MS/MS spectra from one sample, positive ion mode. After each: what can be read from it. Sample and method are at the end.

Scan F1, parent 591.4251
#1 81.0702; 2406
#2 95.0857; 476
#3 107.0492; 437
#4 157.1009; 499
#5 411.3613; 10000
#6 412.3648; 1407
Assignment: Small ions: 81.0702 C6H9+. Observed at 465 s.

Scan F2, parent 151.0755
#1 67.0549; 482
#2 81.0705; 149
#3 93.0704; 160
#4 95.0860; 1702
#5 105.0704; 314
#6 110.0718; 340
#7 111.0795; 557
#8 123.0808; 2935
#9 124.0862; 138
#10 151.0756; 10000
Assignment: Small ions: 123.0808 C8H11O+, 110.0718 C5H8N3+, 95.0860 C7H11+. Observed at 474 s.

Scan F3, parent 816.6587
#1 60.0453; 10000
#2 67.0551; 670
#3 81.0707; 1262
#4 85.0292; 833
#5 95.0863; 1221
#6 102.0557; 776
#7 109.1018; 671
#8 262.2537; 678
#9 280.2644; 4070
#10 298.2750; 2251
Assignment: Small ions: 109.1018 C8H13+, 102.0557 C4H8NO2+, 95.0863 C7H11+. Observed at 476 s.

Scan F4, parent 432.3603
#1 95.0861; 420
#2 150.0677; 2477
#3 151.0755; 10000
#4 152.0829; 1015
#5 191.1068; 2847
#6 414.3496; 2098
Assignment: No confident match or formula. Observed at 473 s.

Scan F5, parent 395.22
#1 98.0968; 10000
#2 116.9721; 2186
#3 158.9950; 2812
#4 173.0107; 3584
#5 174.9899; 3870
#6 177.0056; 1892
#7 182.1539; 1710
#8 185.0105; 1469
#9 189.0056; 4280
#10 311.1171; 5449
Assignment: Small ions: 98.0968 C6H12N+. Observed at 463 s.

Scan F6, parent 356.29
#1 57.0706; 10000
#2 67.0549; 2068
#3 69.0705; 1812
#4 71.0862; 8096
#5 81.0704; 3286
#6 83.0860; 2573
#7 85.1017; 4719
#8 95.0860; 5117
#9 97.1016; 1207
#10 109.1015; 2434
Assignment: Small ions: 95.0860 C7H11+, 85.1017 C6H13+, 71.0862 C5H11+. Observed at 471 s.

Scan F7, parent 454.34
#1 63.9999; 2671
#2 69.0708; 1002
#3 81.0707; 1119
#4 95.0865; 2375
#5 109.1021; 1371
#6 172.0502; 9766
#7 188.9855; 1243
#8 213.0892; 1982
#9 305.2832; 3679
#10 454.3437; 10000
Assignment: Small ions: 172.0502 C9H6N3O+. Observed at 474 s.

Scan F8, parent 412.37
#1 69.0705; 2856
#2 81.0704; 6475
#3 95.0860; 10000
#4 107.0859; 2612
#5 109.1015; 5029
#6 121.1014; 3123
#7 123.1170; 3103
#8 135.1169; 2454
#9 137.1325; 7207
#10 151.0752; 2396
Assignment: Small ions: 137.1325 C10H17+, 95.0860 C7H11+, 81.0704 C6H9+. Observed at 471 s.

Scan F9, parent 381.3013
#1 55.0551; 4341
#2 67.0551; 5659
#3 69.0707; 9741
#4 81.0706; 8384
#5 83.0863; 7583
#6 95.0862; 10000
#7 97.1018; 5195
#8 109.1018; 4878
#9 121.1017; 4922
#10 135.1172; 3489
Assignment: Small ions: 109.1018 C8H13+, 97.1018 C7H13+, 95.0862 C7H11+. Observed at 474 s.

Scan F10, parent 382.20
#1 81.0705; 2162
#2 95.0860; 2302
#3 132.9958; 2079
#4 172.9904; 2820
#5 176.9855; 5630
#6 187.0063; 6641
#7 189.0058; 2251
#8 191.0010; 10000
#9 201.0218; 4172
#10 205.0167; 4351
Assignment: Small ions: 95.0860 C7H11+, 81.0705 C6H9+. Observed at 468 s.

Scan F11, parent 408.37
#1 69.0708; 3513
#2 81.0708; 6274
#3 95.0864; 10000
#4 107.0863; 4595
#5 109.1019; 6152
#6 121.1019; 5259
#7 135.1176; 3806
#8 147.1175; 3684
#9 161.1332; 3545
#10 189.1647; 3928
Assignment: Best ion formula, uncertain: C30H47+. The selected precursor is its M+1 isotope peak. Observed at 478 s.

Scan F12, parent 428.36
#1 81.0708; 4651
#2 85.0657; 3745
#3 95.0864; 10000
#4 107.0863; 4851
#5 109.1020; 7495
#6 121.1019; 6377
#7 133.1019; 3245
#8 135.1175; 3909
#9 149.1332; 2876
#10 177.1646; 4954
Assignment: The ion is C29H47O2+. The selected precursor is its M+1 isotope peak. Observed at 478 s.

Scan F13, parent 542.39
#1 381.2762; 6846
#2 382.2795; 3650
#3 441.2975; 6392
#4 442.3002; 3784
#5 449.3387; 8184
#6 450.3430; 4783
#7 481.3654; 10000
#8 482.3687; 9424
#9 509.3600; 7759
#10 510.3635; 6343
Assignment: Unknown. Observed at 465 s.

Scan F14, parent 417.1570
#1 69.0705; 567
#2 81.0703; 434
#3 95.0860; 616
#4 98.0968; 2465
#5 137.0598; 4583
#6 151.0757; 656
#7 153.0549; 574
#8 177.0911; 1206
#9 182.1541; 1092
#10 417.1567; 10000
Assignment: Small ions: 151.0757 C9H11O2+, 98.0968 C6H12N+, 95.0860 C7H11+. Observed at 465 s.

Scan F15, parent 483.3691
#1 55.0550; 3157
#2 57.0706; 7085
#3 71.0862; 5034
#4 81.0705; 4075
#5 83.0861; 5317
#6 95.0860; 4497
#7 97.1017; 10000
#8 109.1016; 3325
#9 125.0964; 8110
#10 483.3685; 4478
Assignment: Small ions: 125.0964 C8H13O+, 97.1017 C7H13+, 83.0861 C6H11+. Observed at 472 s.

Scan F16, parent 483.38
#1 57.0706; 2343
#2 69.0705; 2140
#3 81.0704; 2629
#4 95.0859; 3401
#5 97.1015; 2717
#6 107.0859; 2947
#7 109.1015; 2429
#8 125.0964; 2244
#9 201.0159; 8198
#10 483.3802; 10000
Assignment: Small ions: 107.0859 C8H11+, 97.1015 C7H13+, 95.0859 C7H11+. Observed at 468 s.

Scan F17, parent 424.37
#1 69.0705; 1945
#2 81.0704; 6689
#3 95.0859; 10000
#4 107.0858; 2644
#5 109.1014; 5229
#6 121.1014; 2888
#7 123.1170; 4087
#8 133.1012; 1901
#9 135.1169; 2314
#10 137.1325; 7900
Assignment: Small ions: 137.1325 C10H17+, 95.0859 C7H11+, 81.0704 C6H9+. Observed at 473 s.

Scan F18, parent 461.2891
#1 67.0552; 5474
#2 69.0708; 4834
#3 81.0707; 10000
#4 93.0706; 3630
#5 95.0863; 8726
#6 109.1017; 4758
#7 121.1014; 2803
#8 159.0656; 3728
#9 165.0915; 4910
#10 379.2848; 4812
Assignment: Small ions: 165.0915 C10H13O2+, 109.1017 C8H13+, 95.0863 C7H11+. Observed at 476 s.

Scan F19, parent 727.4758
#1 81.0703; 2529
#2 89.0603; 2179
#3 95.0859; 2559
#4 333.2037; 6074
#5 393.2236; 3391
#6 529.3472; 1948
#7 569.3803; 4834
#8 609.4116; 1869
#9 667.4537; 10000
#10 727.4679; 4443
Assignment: Small ions: 95.0859 C7H11+, 89.0603 C4H9O2+, 81.0703 C6H9+. Observed at 470 s.

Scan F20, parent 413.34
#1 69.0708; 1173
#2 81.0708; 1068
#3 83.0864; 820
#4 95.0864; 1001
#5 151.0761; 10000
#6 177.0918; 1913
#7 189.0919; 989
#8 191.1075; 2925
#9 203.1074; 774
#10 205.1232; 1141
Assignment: Small ions: 151.0761 C9H11O2+. Observed at 475 s.

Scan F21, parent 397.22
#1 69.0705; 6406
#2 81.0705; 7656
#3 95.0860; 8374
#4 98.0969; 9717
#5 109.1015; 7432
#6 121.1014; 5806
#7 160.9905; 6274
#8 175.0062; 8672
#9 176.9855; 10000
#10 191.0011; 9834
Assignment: Small ions: 98.0969 C6H12N+, 95.0860 C7H11+, 81.0705 C6H9+. Observed at 464 s.

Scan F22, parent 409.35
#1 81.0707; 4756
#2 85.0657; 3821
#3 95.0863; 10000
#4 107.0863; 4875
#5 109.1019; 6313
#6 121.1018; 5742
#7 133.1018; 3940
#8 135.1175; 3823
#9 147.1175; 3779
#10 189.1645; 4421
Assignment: Small ions: 109.1019 C8H13+. Observed at 478 s.

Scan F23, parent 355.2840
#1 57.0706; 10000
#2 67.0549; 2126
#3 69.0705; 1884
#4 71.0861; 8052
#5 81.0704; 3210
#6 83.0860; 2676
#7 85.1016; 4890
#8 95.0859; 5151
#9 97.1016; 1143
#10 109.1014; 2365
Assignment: Small ions: 95.0859 C7H11+, 85.1016 C6H13+, 71.0861 C5H11+. Observed at 470 s.

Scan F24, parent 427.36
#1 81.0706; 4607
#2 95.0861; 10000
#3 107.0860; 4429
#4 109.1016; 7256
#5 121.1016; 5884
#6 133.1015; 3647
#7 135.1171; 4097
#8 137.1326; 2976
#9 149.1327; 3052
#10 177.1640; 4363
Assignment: Small ions: 109.1016 C8H13+, 95.0861 C7H11+, 81.0706 C6H9+. Observed at 477 s.

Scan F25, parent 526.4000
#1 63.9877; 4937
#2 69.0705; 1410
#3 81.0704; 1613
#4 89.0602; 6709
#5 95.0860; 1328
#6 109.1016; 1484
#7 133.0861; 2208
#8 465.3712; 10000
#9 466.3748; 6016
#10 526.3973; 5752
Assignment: Small ions: 109.1016 C8H13+, 89.0602 C4H9O2+, 81.0704 C6H9+. Observed at 467 s.

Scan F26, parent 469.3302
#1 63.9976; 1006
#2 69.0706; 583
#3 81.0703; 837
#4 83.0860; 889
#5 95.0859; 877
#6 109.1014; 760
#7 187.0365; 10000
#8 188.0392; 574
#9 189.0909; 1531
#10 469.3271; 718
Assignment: Small ions: 95.0859 C7H11+, 83.0860 C6H11+, 81.0703 C6H9+. Observed at 463 s.

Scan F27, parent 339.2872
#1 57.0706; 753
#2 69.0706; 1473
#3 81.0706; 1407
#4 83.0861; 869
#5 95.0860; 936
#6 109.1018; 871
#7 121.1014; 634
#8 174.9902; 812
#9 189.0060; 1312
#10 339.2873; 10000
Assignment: Small ions: 109.1018 C8H13+, 95.0860 C7H11+, 83.0861 C6H11+. Observed at 472 s.

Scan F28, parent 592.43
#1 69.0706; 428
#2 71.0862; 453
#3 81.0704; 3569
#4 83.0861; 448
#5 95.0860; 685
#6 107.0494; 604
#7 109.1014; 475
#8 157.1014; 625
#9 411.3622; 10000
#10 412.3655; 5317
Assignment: [M+H]+ of C35H58O7; a weak lead is CCC(CCC(C)C1CCC2C3C(=O)C=C4CC(OC5OC(CO)C(O)C(O)C5O)CCC4(C)C3CCC12C)C(C)C or something close to it. The selected precursor is its M+1 isotope peak. Observed at 466 s.

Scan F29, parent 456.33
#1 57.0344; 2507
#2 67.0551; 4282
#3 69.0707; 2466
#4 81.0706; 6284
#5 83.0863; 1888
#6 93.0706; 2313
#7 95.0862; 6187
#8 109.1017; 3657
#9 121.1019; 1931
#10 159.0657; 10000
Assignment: Small ions: 159.0657 C7H11O4+, 109.1017 C8H13+, 95.0862 C7H11+. Observed at 476 s.

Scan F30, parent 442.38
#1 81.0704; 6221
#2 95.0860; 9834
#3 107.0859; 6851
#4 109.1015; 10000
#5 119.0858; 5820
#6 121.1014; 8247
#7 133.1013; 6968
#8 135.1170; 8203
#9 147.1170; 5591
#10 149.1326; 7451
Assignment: Small ions: 149.1326 C11H17+, 109.1015 C8H13+, 95.0860 C7H11+. Observed at 464 s.

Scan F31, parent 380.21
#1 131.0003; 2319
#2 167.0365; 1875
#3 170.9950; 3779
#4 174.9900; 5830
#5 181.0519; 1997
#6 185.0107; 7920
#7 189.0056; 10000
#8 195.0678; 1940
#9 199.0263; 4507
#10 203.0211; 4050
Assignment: Likely metal adduct ion. Observed at 468 s.

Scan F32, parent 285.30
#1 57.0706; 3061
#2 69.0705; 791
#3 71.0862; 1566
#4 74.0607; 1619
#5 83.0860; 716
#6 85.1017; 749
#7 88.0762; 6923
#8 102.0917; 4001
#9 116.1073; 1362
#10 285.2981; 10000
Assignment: Small ions: 74.0607 C3H8NO+, 71.0862 C5H11+, 69.0705 C5H9+. Observed at 469 s.

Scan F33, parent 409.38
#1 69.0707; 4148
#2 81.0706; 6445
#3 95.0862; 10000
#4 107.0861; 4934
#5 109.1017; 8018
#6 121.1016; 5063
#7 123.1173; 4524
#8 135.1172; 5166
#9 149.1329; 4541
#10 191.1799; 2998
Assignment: Small ions: 109.1017 C8H13+, 95.0862 C7H11+, 81.0706 C6H9+. Observed at 476 s.

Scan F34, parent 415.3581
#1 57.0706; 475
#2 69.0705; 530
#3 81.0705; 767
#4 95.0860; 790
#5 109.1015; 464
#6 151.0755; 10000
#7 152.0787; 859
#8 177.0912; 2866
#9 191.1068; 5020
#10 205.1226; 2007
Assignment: Small ions: 95.0860 C7H11+, 81.0705 C6H9+, 69.0705 C5H9+. Observed at 473 s.

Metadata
Source: Euphorbiaceae
Mass spectrometer: Q-Exactive Plus
Preparation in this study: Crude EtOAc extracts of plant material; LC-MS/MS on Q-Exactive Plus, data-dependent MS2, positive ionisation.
Setting: New Caledonia
Method: Q-Exactive Plus, ddMS2, positive mode
Extract: ethyl acetate
Material: plant crude extract
Title: New Caledonian Euphorbiaceae part2
